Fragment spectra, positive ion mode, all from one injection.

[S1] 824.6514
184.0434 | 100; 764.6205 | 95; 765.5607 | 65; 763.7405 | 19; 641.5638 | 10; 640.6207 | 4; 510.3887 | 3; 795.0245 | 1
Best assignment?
Best ion formula, uncertain: C48H91NO7P+. Elutes at 22.4 min.

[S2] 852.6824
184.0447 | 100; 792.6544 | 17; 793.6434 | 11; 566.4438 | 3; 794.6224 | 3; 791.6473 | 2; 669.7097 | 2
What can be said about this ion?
Composition C50H95NO7P+; not identified further. A better scan would help confirm this. Elutes at 23.7 min.

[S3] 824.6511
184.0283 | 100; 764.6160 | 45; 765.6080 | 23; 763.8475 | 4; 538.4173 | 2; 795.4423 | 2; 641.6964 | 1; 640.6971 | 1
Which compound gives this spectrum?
A weak lead: PC 40:2, C48H92NO8P, [M+H-H2O]+. Elutes at 22.9 min.
Fragment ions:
184.0283 C8H9O3P+•

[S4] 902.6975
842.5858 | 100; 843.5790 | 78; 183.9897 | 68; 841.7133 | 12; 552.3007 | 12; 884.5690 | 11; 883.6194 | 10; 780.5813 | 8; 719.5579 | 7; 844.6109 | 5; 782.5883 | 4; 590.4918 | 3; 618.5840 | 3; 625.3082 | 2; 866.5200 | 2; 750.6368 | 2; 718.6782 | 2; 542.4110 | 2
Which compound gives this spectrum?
Best ion formula, uncertain: C52H98NNaO7P+. This ion alone may not settle the call. Much of the strong signal is not assigned to this ion. Elutes at 23.6 min.

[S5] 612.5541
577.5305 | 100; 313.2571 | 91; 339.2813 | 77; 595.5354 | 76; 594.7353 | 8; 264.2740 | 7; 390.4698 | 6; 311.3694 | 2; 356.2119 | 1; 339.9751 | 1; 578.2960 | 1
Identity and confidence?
Best ion formula, uncertain: C37H74NO5+. Elutes at 23.1 min.

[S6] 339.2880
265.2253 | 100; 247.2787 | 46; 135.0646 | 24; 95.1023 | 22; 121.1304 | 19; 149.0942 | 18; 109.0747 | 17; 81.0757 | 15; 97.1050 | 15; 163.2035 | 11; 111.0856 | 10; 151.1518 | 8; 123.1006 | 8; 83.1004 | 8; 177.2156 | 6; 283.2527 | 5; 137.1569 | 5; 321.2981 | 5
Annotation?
Best ion formula, uncertain: C21H39O3+. A better scan would help confirm this. Much of the strong signal is not assigned to this ion. Elutes at 23.2 min.

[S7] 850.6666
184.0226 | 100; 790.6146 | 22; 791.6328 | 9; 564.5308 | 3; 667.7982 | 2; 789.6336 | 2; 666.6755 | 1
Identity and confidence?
Best ion formula, uncertain: C50H93NO7P+. A better scan would help confirm this. Elutes at 22.8 min.

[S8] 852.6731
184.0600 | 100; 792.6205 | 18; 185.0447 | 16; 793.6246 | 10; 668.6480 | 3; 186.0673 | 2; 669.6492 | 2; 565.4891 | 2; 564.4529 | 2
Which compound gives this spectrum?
Likely the lipid PC O-42:5 (C50H92NO7P, [M+H]+). The selected precursor is its M+2 isotope peak. Elutes at 22.7 min.

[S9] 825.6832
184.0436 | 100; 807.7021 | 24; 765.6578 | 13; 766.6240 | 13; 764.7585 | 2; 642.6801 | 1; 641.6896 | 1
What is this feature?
Likely the lipid SM 43:3;O2 (C48H93N2O6P, [M+H]+). A better scan would help confirm this. Elutes at 22.6 min.
Fragment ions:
766.6240 C46H87O6P+•

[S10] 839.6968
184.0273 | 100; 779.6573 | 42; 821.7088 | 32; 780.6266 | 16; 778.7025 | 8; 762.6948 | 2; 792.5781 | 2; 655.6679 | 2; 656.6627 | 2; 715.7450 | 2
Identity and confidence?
Best ion formula, uncertain: C49H96N2O6P+. A better scan would help confirm this. Elutes at 23.1 min.

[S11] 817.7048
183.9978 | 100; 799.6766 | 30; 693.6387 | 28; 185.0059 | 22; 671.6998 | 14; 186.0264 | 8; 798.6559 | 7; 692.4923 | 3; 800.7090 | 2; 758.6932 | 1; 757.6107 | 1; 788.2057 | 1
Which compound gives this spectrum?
Best ion formula, uncertain: C47H96N2O6P+. The selected precursor is its M+2 isotope peak. Elutes at 23.9 min.

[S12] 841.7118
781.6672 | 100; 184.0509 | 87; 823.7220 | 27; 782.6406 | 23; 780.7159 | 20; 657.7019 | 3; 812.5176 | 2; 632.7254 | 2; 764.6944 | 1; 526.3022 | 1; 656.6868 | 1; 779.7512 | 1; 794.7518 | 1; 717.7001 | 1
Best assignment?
Likely the lipid SM 44:2;O2 (C49H97N2O6P, [M+H]+). A better scan would help confirm this. Elutes at 24.1 min.
Fragment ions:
782.6406 C46H89NO6P+ loss of C3H9N
184.0509 C12H8O2+•

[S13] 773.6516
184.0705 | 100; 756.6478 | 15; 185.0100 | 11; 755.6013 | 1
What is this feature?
Composition C44H90N2O6P+; not identified further. Elutes at 22.6 min.

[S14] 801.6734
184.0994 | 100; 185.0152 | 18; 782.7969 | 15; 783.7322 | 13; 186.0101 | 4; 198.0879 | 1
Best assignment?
Likely the lipid SM 41:2;O2 (C46H91N2O6P, [M+H]+). The selected precursor is its M+2 isotope peak. Elutes at 22.6 min.

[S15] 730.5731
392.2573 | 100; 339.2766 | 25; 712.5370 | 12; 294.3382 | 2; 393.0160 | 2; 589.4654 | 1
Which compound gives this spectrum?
Composition C41H81NO7P+; not identified further. A better scan would help confirm this. Elutes at 22.8 min.

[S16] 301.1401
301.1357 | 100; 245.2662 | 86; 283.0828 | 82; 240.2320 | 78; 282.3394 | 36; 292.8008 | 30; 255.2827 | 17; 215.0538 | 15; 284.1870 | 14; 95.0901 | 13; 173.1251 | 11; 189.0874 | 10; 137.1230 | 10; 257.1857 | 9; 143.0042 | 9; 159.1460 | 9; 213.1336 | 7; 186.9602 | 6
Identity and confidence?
Best ion formula, uncertain: C16H22NaO4+. A better scan would help confirm this. Elutes at 23.6 min.

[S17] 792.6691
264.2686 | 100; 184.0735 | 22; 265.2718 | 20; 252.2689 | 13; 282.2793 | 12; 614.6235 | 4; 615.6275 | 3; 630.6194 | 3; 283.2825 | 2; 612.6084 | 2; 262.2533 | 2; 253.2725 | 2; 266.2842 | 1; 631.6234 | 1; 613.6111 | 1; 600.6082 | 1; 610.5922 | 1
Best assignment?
A weak lead: HexCer 42:2;O2, C48H91NO8, [M+H-H2O]+. Elutes at 23.3 min.
Fragment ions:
282.2793 C18H36NO+
264.2686 C18H34N+
252.2689 C17H34N+
184.0735 C9H12O4+•

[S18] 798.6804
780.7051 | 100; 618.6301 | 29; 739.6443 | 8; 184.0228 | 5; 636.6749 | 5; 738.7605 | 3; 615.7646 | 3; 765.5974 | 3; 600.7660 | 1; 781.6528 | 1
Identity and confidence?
Best ion formula, uncertain: C47H92NO8+. A better scan would help confirm this. Elutes at 23.8 min.

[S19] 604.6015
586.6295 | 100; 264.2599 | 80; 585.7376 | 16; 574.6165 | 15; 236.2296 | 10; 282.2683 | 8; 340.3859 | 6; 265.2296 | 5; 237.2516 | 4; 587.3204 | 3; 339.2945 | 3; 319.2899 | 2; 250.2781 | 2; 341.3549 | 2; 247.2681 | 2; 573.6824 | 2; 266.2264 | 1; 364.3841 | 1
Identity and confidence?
Composition C40H78NO2+; not identified further. A better scan would help confirm this. Much of the strong signal is not assigned to this ion. Elutes at 23.4 min.

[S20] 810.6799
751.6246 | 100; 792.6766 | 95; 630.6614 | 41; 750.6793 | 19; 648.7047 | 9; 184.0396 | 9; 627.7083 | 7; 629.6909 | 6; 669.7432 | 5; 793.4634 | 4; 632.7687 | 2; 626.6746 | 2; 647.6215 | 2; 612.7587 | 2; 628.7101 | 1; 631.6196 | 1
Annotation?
Best ion formula, uncertain: C48H92NO8+. Elutes at 23.3 min.

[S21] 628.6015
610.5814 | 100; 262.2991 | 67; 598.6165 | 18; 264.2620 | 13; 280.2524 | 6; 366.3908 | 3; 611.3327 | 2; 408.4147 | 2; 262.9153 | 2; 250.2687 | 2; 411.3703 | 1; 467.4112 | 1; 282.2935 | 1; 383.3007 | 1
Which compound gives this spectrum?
Composition C42H78NO2+; not identified further. A better scan would help confirm this. Much of the strong signal is not assigned to this ion. Elutes at 23.5 min.

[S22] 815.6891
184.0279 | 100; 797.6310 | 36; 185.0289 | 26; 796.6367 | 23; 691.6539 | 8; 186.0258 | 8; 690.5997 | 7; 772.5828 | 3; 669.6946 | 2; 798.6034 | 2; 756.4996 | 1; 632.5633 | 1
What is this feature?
A weak lead: SM 42:2;O2, C47H93N2O6P, [M+H]+. The selected precursor is its M+2 isotope peak. Elutes at 22.8 min.

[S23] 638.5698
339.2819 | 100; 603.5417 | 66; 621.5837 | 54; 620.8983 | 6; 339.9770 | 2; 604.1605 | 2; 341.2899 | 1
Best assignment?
Composition C39H76NO5+; not identified further. A better scan would help confirm this. Much of the strong signal is not assigned to this ion. Elutes at 23.2 min.

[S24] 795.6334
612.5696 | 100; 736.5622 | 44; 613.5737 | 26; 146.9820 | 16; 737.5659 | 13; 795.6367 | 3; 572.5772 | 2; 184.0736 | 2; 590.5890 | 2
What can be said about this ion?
Ion C44H89N2NaO6P+, likely [M+Na]+ of C44H89N2O6P; structure open. Elutes at 22.5 min.
Fragment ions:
795.6367 C44H89N2NaO6P+ precursor
736.5622 C41H80NNaO6P+ loss of C3H9N
146.9820 C2H5NaO4P+

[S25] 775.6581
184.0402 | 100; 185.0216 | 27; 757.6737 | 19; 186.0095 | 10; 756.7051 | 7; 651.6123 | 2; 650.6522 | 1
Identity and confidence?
Likely the lipid SM 39:1;O2 (C44H89N2O6P, [M+H]+). The selected precursor is its M+2 isotope peak. Elutes at 22.5 min.

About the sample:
Species: Homo sapiens
Study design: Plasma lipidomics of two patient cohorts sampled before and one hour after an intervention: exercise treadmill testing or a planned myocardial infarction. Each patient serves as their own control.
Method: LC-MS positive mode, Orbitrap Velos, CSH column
Material: plasma
Extract: modified Folch chloroform/methanol
Project: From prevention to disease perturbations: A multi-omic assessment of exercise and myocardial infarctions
